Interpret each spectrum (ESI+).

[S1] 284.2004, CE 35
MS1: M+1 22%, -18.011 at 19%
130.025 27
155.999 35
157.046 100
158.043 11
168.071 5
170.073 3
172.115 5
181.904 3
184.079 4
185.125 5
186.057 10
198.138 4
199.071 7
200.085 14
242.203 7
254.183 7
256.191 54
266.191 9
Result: Tentative composition C19H26NO+. The call may need more than this one scan. Some main peaks are unassigned, so the spectrum may be mixed. Retention 5263 s.

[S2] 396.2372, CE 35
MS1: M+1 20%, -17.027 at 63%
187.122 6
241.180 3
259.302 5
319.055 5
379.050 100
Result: Tentative composition C21H34NO6+. Another ion of the same compound would help confirm this. Some main peaks are unassigned, so the spectrum may be mixed. Retention 5252 s.

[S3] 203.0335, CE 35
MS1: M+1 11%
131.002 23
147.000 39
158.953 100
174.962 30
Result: Likely inorganic or metal-containing ion. Retention 5213 s.

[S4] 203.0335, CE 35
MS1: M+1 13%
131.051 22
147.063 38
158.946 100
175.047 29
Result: Likely inorganic or metal-containing ion. A better scan would help confirm this. Retention 5211 s.

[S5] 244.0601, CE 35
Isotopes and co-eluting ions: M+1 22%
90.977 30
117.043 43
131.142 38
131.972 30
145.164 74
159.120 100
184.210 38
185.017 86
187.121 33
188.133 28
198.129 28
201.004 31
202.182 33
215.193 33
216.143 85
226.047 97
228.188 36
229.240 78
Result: Composition C13H10NO4+; not identified further. Another ion of the same compound would help confirm this. Some main peaks are unassigned, so the spectrum may be mixed. Retention 5208 s.

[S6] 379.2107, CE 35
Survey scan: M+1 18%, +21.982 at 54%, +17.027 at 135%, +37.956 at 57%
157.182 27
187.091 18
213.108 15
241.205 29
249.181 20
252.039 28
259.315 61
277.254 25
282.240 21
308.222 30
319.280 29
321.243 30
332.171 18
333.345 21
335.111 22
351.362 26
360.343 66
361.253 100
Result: Tentative composition C21H31O6+. A better scan would help confirm this. Some main peaks are unassigned, so the spectrum may be mixed. Retention 5262 s.

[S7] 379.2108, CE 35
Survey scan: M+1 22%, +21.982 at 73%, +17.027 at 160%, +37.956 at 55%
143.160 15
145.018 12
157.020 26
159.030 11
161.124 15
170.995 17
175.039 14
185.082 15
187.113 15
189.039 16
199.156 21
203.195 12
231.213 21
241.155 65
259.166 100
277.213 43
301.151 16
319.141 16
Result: Tentative composition C21H31O6+. Some main peaks are unassigned, so the spectrum may be mixed. Retention 5255 s.

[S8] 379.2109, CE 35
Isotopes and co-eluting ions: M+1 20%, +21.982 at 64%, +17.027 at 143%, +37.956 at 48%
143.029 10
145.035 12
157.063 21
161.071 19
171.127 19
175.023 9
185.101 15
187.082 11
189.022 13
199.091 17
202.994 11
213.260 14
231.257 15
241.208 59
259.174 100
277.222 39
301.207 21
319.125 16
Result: Tentative composition C21H31O6+. A better scan would help confirm this. Some main peaks are unassigned, so the spectrum may be mixed. Retention 5256 s.

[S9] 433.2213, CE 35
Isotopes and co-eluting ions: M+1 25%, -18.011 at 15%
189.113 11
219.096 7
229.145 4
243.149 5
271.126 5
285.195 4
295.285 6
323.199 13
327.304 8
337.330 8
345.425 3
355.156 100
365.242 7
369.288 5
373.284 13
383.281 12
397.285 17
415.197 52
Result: Tentative composition C24H33O7+. Retention 5263 s.

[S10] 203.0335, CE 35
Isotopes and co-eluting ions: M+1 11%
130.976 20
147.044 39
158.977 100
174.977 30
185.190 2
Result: Composition C11H7O4+; not identified further. A better scan would help confirm this. Some main peaks are unassigned, so the spectrum may be mixed. Retention 5206 s.

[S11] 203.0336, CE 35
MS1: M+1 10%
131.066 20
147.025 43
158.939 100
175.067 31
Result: Composition C11H7O4+; not identified further. A better scan would help confirm this. Some main peaks are unassigned, so the spectrum may be mixed. Retention 5209 s.

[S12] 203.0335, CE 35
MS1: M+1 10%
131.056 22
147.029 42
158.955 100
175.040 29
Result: Composition C11H7O4+; not identified further. A better scan would help confirm this. Some main peaks are unassigned, so the spectrum may be mixed. Retention 5208 s.

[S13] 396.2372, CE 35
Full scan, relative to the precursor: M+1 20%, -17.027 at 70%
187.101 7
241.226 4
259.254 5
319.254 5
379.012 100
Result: Tentative composition C21H34NO6+. Another ion of the same compound would help confirm this. Some main peaks are unassigned, so the spectrum may be mixed. Retention 5256 s.

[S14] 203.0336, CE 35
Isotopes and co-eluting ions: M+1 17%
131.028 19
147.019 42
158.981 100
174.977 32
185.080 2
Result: Likely inorganic or metal-containing ion. A better scan would help confirm this. Retention 5202 s.

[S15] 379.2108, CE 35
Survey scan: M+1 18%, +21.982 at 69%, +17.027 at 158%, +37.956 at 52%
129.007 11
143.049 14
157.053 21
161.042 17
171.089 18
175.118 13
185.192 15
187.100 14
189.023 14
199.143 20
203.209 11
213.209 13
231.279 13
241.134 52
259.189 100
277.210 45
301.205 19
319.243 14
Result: Tentative composition C21H31O6+. A better scan would help confirm this. Some main peaks are unassigned, so the spectrum may be mixed. Retention 5253 s.

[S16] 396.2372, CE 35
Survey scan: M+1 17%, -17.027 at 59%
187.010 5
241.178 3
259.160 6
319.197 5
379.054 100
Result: Tentative composition C21H34NO6+. Another ion of the same compound would help confirm this. Some main peaks are unassigned, so the spectrum may be mixed. Retention 5251 s.

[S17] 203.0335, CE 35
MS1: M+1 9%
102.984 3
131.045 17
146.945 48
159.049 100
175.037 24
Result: Composition C11H7O4+; not identified further. Some main peaks are unassigned, so the spectrum may be mixed. Retention 5204 s.

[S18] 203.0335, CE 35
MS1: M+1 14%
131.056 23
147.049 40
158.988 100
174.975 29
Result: Composition C11H7O4+; not identified further. A better scan would help confirm this. Some main peaks are unassigned, so the spectrum may be mixed. Retention 5214 s.

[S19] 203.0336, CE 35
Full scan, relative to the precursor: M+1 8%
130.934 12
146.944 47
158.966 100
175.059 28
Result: Likely inorganic or metal-containing ion. Retention 5216 s.

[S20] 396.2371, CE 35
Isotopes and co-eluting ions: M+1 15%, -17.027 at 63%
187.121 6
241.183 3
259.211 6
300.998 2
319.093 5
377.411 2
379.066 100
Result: Tentative composition C21H34NO6+. Another ion of the same compound would help confirm this. Some main peaks are unassigned, so the spectrum may be mixed. Retention 5254 s.

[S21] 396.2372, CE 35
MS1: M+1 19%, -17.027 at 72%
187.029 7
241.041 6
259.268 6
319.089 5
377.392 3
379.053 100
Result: Tentative composition C21H34NO6+. Another ion of the same compound would help confirm this. Some main peaks are unassigned, so the spectrum may be mixed. Retention 5259 s.

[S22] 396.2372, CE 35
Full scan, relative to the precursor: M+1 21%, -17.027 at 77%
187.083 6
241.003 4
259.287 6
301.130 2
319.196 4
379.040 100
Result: Tentative composition C21H34NO6+. Another ion of the same compound would help confirm this. Some main peaks are unassigned, so the spectrum may be mixed. Retention 5257 s.

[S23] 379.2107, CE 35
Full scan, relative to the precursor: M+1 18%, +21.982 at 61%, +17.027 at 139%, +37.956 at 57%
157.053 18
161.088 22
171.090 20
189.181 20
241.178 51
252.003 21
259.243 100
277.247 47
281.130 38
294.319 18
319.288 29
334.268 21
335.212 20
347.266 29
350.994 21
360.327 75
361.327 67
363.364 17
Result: Tentative composition C21H31O6+. A better scan would help confirm this. Some main peaks are unassigned, so the spectrum may be mixed. Retention 5260 s.

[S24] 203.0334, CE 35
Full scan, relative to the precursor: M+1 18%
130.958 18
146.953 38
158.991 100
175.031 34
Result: Composition C11H7O4+; not identified further. A better scan would help confirm this. Some main peaks are unassigned, so the spectrum may be mixed. Retention 5202 s.

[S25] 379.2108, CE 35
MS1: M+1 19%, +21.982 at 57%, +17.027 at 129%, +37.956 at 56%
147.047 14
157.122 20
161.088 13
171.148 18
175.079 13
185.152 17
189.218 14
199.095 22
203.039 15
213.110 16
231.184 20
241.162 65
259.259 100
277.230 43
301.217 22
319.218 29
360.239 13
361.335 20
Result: Tentative composition C21H31O6+. A better scan would help confirm this. Some main peaks are unassigned, so the spectrum may be mixed. Retention 5258 s.

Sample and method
Listed for the study as a whole: Petroselinum crispum, blank sample
Mass spectrometer: LTQ-FT (Thermo Fisher Scientific)
Sample metadata: organism: Petroselinum crispum; cultivar: Paramount; tissue: root
Dataset: LC-MS analysis of parsley
